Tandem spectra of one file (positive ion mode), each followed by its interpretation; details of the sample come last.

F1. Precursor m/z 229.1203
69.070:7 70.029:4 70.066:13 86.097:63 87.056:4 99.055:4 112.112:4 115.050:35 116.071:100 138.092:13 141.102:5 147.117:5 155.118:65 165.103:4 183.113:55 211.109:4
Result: Low-mass fragments fit 147.117 C11H15+, 138.092 C8H12NO+, 116.071 C5H10NO2+, 115.050 C4H7N2O2+, 86.097 C5H12N+, 70.066 C4H8N+, 69.070 C5H9+. Possible markers: 86.097 (leucine or isoleucine immonium). No confident formula. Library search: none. Retention time: 1.2 min.

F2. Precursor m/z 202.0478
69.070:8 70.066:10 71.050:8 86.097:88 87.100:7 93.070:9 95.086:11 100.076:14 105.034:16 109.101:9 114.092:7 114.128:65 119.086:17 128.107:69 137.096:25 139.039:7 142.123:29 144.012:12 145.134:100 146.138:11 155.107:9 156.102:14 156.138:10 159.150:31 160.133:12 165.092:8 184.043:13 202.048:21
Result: Ion formula probably C9H9NNaO3+. This ion alone may not settle the call. Much of the strong signal is not assigned to this ion. Retention time: 1.4 min.

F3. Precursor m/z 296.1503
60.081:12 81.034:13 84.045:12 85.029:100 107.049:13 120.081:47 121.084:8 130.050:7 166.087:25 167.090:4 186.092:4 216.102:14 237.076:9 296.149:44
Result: C15H22NO5+; most likely C15H21NO5 as [M+H]+. No structure assigned. Retention time: 1.4 min.
Peak formulas, by exact mass: 60.081 C3H10N+ | 81.034 C5H5O+ | 84.045 C4H6NO+ | 85.029 C4H5O2+ | 107.049 C7H7O+ | 120.081 C8H10N+ | 130.050 C5H8NO3+ | 166.087 C9H12NO2+ | 186.092 C12H12NO+ | 216.102 C13H14NO2+ (C2H8O3 lost) | 237.076 C12H13O5+ (C3H9N lost) | 296.149 C15H22NO5+ precursor
Possible structures for C15H21NO5 [M+H]+ (probability): 4-hydroxyphenylacetoylcarnitine, C[N+](C)(C)CC(CC(=O)[O-])OC(=O)Cc1ccc(O)cc1 (0.25) | C[N+](C)(C)CC(CC(=O)[O-])OC(=O)Cc1cccc(O)c1 (in silico) (0.03) | not listed (0.72)

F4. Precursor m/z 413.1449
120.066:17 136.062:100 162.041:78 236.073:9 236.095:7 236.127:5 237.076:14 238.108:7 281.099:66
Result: [M+H]+ of C15H20N6O8, probably N6-Threonylcarbamoyladenosine, CC(O)C(NC(=O)Nc1ncnc2c1ncn2C1OC(CO)C(O)C1O)C(=O)O. Retention time: 1.3 min.
Peak formulas, by exact mass: 120.066 C4H10NO3+ | 136.062 C5H6N5+ protonated adenine | 162.041 C6H4N5O+ | 236.095 C13H10N5+ | 281.099 C10H13N6O4+
Possible structures for C15H20N6O8 [M+H]+ (probability): N6-Threonylcarbamoyladenosine, CC(O)C(NC(=O)Nc1ncnc2c1ncn2C1OC(CO)C(O)C1O)C(=O)O (0.74) | not listed (0.26)

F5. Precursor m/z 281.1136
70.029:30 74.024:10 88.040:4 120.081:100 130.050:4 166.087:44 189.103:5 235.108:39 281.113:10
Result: [M+H]+ of C13H16N2O5; best candidate, uncertain: beta-aspartyl-phenylalanine, NC(CC(=O)NC(Cc1ccccc1)C(=O)O)C(=O)O. Retention time: 1.3 min.
Peak formulas, by exact mass: 70.029 C3H4NO+ | 74.024 C2H4NO2+ | 88.040 C3H6NO2+ | 120.081 C8H10N+ | 130.050 C5H8NO3+ | 166.087 C9H12NO2+ | 189.103 C11H13N2O+ (C2H4O4 lost) | 235.108 C12H15N2O3+ (CH2O2 lost) | 281.113 C13H17N2O5+ precursor
Possible structures for C13H16N2O5 [M+H]+ (probability): beta-aspartyl-phenylalanine, NC(CC(=O)NC(Cc1ccccc1)C(=O)O)C(=O)O (0.61) | Asp-Phe, NC(CC(=O)O)C(=O)NC(Cc1ccccc1)C(=O)O (0.05) | not listed (0.34)

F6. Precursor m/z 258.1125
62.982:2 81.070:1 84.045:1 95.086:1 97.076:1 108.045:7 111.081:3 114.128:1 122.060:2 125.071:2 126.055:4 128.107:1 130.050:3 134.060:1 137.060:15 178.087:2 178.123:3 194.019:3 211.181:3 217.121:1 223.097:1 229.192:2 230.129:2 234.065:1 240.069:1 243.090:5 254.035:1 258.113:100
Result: Ion formula probably C15H16NO3+. Retention time: 1.3 min.
Peak formulas, by exact mass: 81.070 C6H9+ | 84.045 C4H6NO+ | 95.086 C7H11+ | 108.045 C6H6NO+ | 111.081 C7H11O+ | 122.060 C7H8NO+ | 126.055 C6H8NO2+ | 130.050 C5H8NO3+ | 134.060 C8H8NO+ | 137.060 C8H9O2+ | 178.087 C10H12NO2+ (C5H4O lost) | 243.090 C14H13NO3+• | 258.113 C15H16NO3+ precursor

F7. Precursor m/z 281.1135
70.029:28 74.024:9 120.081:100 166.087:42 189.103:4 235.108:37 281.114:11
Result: [M+H]+ of C13H16N2O5; best candidate, uncertain: beta-aspartyl-phenylalanine, NC(CC(=O)NC(Cc1ccccc1)C(=O)O)C(=O)O. Retention time: 1.2 min.
Peak formulas, by exact mass: 70.029 C3H4NO+ | 74.024 C2H4NO2+ | 120.081 C8H10N+ | 166.087 C9H12NO2+ | 189.103 C11H13N2O+ (C2H4O4 lost) | 235.108 C12H15N2O3+ (CH2O2 lost) | 281.114 C13H17N2O5+ precursor
Possible structures for C13H16N2O5 [M+H]+ (probability): beta-aspartyl-phenylalanine, NC(CC(=O)NC(Cc1ccccc1)C(=O)O)C(=O)O (0.62) | Asp-Phe, NC(CC(=O)O)C(=O)NC(Cc1ccccc1)C(=O)O (0.05) | not listed (0.33)

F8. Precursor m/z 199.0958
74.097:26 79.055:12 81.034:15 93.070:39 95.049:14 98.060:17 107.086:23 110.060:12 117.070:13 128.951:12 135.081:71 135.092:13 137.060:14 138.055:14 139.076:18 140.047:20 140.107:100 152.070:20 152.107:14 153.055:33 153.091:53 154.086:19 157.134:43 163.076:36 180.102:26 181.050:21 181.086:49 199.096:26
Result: Ion formula probably C10H15O4+. May be an in-source fragment. Retention time: 1.3 min.
Peak formulas, by exact mass: 79.055 C6H7+ | 81.034 C5H5O+ | 93.070 C7H9+ | 95.049 C6H7O+ | 107.086 C8H11+ (C2H4O4 lost) | 117.070 C9H9+ (CH6O4 lost) | 135.081 C9H11O+ (CH2O2 + H2O lost) | 137.060 C8H9O2+ (C2H6O2 lost) | 139.076 C8H11O2+ (C2H4O2 lost) | 140.047 C7H8O3+• | 153.055 C8H9O3+ (C2H6O lost) | 153.091 C9H13O2+ (CH2O2 lost) | 163.076 C10H11O2+ (2 H2O lost) | 181.086 C10H13O3+ (H2O lost) | 199.096 C10H15O4+ precursor

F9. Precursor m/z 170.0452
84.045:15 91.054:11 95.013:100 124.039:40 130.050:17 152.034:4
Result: Likely N-(2-furoyl)glycine, O=C(O)CNC(=O)c1ccco1 or a close isomer (C7H7NO4, [M+H]+). Retention time: 1.7 min.
Peak formulas, by exact mass: 84.045 C4H6NO+ (C3H2O3 lost) | 95.013 C5H3O2+ (C2H5NO2 lost) | 124.039 C6H6NO2+ (CH2O2 lost) | 152.034 C7H6NO3+ (H2O lost)
Possible structures for C7H7NO4 [M+H]+ (probability): N-(2-furoyl)glycine, O=C(O)CNC(=O)c1ccco1 (0.40) | not listed (0.60)

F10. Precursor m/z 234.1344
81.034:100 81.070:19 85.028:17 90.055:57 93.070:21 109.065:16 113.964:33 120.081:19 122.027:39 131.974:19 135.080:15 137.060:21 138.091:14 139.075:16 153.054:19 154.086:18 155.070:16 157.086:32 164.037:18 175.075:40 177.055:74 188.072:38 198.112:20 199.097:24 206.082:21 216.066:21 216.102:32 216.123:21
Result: Ion formula probably C10H20NO5+. Retention time: 1.1 min.
Peak formulas, by exact mass: 81.034 C5H5O+ | 81.070 C6H9+ | 85.028 C4H5O2+ | 90.055 C3H8NO2+ | 93.070 C7H9+ | 109.065 C7H9O+ | 120.081 C8H10N+ | 135.080 C9H11O+ (CH9NO4 lost) | 137.060 C8H9O2+ (C2H11NO3 lost) | 138.091 C8H12NO+ (C2H8O4 lost) | 139.075 C8H11O2+ (C2H9NO3 lost) | 153.054 C8H9O3+ (C2H11NO2 lost) | 154.086 C8H12NO2+ (C2H8O3 lost) | 155.070 C8H11O3+ (C2H9NO2 lost) | 157.086 C8H13O3+ (C2H7NO2 lost) | 198.112 C10H16NO3+ (2 H2O lost) | 199.097 C10H15O4+ (H2O + NH3 lost) | 216.123 C10H18NO4+ (H2O lost)

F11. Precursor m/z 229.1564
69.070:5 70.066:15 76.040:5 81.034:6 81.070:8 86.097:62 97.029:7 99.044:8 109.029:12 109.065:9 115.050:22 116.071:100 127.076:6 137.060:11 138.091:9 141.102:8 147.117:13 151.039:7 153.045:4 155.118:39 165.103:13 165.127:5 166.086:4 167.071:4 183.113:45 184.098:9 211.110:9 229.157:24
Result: C11H21N2O3+; most likely C11H20N2O3 as [M+H]+. No structure assigned. Retention time: 1.3 min.
Peak formulas, by exact mass: 69.070 C5H9+ | 70.066 C4H8N+ | 76.040 C2H6NO2+ | 81.034 C5H5O+ | 81.070 C6H9+ | 86.097 C5H12N+ | 97.029 C5H5O2+ | 99.044 C5H7O2+ | 109.029 C6H5O2+ | 109.065 C7H9O+ | 115.050 C4H7N2O2+ | 116.071 C5H10NO2+ | 127.076 C7H11O2+ | 137.060 C8H9O2+ (C3H12N2O lost) | 138.091 C8H12NO+ (C3H9NO2 lost) | 141.102 C7H13N2O+ (C4H8O2 lost) | 155.118 C8H15N2O+ (C3H6O2 lost) | 165.103 C9H13N2O+ (C2H8O2 lost) | 166.086 C9H12NO2+ (C2H9NO lost) | 183.113 C9H15N2O2+ (C2H6O lost) | 229.157 C11H21N2O3+ precursor

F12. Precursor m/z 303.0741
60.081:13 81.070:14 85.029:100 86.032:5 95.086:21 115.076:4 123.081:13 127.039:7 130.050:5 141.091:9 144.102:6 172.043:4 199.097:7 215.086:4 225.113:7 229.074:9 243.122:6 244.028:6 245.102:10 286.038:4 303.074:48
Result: [M+K]+ of C13H16N2O4, probably Phenylacetylglutamine, NC(=O)CCC(NC(=O)Cc1ccccc1)C(=O)O. This ion alone may not settle the call. Retention time: 1.6 min.
Peak formulas, by exact mass: 60.081 C3H10N+ | 81.070 C6H9+ | 85.029 C4H5O2+ | 95.086 C7H11+ | 115.076 C6H11O2+ | 123.081 C8H11O+ | 127.039 C6H7O3+ | 130.050 C5H8NO3+ | 141.091 C8H13O2+ | 144.102 C7H14NO2+ | 199.097 C10H15O4+ | 229.074 C11H14KN2O+ (C2H2O3 lost) | 303.074 C13H16KN2O4+ precursor

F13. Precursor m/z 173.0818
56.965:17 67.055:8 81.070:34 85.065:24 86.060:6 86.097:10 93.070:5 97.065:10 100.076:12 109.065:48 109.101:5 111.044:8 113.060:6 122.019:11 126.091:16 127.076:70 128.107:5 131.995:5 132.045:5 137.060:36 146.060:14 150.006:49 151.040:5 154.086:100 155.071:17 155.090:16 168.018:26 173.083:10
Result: Precursor loses H2O to 155.071, 2 H2O to 137.060, CH2O2 to 127.076, CH2O2 + H2O to 109.065. Low-mass fragments fit 155.071 C8H11O3+, 111.044 C6H7O2+, 109.065 C7H9O+, 93.070 C7H9+, 85.065 C5H9O+, 81.070 C6H9+, 67.055 C5H7+. No confident formula. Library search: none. Retention time: 1.2 min.

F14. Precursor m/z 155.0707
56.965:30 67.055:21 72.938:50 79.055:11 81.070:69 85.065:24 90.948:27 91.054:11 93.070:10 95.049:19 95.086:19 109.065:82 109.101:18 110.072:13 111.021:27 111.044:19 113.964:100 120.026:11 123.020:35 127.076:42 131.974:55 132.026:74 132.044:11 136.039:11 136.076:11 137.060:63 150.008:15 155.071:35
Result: Composition C8H11O3+; not identified further. Retention time: 1.2 min.

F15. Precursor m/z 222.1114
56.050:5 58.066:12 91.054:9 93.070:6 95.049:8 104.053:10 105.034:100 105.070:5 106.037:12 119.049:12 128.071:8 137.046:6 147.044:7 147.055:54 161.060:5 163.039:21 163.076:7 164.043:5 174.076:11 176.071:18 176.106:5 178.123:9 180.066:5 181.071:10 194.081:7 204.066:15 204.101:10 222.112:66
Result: Ion formula probably C12H16NO3+. A better scan would help confirm this. Retention time: 1.4 min.
Peak formulas, by exact mass: 56.050 C3H6N+ | 58.066 C3H8N+ | 91.054 C7H7+ | 93.070 C7H9+ | 95.049 C6H7O+ | 105.034 C7H5O+ | 105.070 C8H9+ | 119.049 C8H7O+ | 128.071 C6H10NO2+ (C6H6O lost) | 147.044 C9H7O2+ (C3H9NO lost) | 161.060 C10H9O2+ (C2H7NO lost) | 163.039 C9H7O3+ (C3H9N lost) | 163.076 C10H11O2+ (C2H5NO lost) | 176.071 C10H10NO2+ (C2H6O lost) | 178.123 C11H16NO+ (CO2 lost) | 180.066 C9H10NO3+ (C3H6 lost) | 194.081 C10H12NO3+ (C2H4 lost) | 222.112 C12H16NO3+ precursor
Possible structures for C12H16NO3 [M]+ (probability): C[N+](C)(C)C(C(=O)O)C(=O)c1ccccc1 (in silico) (0.10) | not listed (0.90)

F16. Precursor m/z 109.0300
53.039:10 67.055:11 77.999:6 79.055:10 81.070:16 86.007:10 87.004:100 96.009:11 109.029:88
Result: Low-mass fragments fit 53.039 C4H5+. No confident formula. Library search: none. Retention time: 1.2 min.

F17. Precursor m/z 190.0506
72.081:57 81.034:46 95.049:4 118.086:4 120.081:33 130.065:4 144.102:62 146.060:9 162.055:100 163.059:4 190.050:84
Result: C10H8NO3+; most likely C10H7NO3 as [M+H]+. No structure assigned. Retention time: 1.6 min.

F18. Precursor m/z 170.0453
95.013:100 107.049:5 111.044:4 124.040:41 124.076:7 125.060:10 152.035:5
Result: [M+H]+ of C7H7NO4; best candidate, uncertain: N-(2-furoyl)glycine, O=C(O)CNC(=O)c1ccco1. Retention time: 1.2 min.
Peak formulas, by exact mass: 95.013 C5H3O2+ (C2H5NO2 lost) | 111.044 C6H7O2+ (CHNO2 lost) | 124.040 C6H6NO2+ (CH2O2 lost) | 152.035 C7H6NO3+ (H2O lost)
Possible structures for C7H7NO4 [M+H]+ (probability): N-(2-furoyl)glycine, O=C(O)CNC(=O)c1ccco1 (0.58) | not listed (0.42)

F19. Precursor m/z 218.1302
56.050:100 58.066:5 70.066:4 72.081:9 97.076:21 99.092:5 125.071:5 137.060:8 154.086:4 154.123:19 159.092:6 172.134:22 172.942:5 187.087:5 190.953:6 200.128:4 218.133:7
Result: [M+H]+ of C12H15N3O, probably Noramidopyrine, CNc1c(C)n(C)n(-c2ccccc2)c1=O. Retention time: 1.1 min.
Peak formulas, by exact mass: 56.050 C3H6N+ | 58.066 C3H8N+ | 70.066 C4H8N+ | 72.081 C4H10N+ | 97.076 C5H9N2+ | 99.092 C5H11N2+ | 125.071 C6H9N2O+ (C6H7N lost) | 159.092 C10H11N2+ (C2H5NO lost) | 187.087 C11H11N2O+ (CH5N lost)
Possible structures for C12H15N3O [M+H]+ (probability): Noramidopyrine, CNc1c(C)n(C)n(-c2ccccc2)c1=O (0.77) | not listed (0.23)

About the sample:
Source: Homo sapiens
Instrument: Q Exactive
Method: C18 positive ESI, Q Exactive
Clinical group: healthy
Extract: methanol
Material: urine
Dataset: Amerindians UrbanizationGradient
Tags: feces, urine, skin, urban
MassIVE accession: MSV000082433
